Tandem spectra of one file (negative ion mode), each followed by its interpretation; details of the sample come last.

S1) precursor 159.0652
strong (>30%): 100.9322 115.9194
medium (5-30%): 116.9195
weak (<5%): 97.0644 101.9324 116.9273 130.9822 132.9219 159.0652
Likely inorganic or metal-containing ion. Confidence 0.80. The spectrum may be mixed. tR 14.7 min. Collision energy 21.5.

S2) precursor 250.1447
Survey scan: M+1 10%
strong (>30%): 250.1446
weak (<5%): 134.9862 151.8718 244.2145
Likely inorganic or metal-containing ion. This scan alone may not settle the call. Confidence 0.78. tR 14.7 min. Collision energy 21.5.

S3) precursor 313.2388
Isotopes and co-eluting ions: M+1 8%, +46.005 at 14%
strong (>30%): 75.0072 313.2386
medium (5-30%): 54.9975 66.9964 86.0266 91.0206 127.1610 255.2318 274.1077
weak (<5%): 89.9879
Likely formula C18H34O4 ([M-H]-, ion C18H33O4-). Some main peaks are unassigned, so the spectrum may be mixed. tR 14.7 min. Collision energy 21.5.

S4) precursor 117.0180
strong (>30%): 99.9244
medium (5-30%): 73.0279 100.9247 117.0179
Likely inorganic or metal-containing ion. Confidence 0.80. The spectrum may be mixed. tR 14.7 min. Collision energy 21.5.

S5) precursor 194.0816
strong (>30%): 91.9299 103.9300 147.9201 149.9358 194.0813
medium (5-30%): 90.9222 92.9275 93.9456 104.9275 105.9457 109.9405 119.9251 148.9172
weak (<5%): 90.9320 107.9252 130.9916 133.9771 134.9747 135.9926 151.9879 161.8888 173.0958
Likely inorganic or metal-containing ion. Confidence 0.80. The spectrum may be mixed. tR 14.8 min. Collision energy 21.5.

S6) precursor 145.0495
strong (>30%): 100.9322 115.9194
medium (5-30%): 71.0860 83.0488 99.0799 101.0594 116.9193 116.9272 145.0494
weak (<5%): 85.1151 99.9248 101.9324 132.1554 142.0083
Likely inorganic or metal-containing ion. Confidence 0.80. The spectrum may be mixed. tR 14.8 min. Collision energy 21.5.

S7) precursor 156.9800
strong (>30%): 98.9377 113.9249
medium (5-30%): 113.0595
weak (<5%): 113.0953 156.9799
Likely inorganic or metal-containing ion. Confidence 0.80. tR 14.8 min. Collision energy 21.5.

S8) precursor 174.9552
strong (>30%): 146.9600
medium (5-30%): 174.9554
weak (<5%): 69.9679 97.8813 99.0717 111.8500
Likely inorganic or metal-containing ion. This scan alone may not settle the call. Confidence 0.78. tR 14.8 min. Collision energy 21.5.

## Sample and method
Organism or sample type: Solanum lycopersicum
Mass spectrometer: Thermo Q Exactive Plus Orbitrap
Material: roots
Method: C30 reversed phase, negative mode
Strain: Moneymaker
Treatment: hypoxia (48 h waterlogging)
Extract: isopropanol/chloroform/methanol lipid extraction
Sample: chromatography: Reversed phase; Thermo Accucore C30 (150 x 2.1mm,2.6um)
Project: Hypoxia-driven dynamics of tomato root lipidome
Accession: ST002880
